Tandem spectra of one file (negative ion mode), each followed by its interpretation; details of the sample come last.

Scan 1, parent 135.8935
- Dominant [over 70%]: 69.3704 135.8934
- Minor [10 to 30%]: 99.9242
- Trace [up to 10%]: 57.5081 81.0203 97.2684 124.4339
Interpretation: Reads as inorganic or metal-containing ion. A better scan would help confirm this. (p = 0.78). Eluted at 1.4 min. Energy setting: 21.5.

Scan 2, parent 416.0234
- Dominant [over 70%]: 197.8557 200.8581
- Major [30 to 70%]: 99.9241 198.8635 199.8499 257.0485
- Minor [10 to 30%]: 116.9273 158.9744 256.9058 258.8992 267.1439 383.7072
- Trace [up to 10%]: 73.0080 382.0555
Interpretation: Reads as inorganic or metal-containing ion. (p = 0.80) The spectrum may be mixed. Eluted at 1.4 min. Energy setting: 21.5.

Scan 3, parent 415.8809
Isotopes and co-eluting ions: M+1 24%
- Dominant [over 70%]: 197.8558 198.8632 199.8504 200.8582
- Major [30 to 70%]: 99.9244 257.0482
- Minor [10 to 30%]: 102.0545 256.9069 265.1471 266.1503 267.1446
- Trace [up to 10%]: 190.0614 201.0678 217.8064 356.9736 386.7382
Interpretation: Reads as inorganic or metal-containing ion. (p = 0.80). Eluted at 1.4 min. Energy setting: 21.5.

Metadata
Source: Solanum lycopersicum
Acquired on: Thermo Q Exactive Plus Orbitrap
Strain: Moneymaker
Treatment: control (no waterlogging)
Extract: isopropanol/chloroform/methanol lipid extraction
Material: roots
Method: C30 reversed phase, negative mode
Project: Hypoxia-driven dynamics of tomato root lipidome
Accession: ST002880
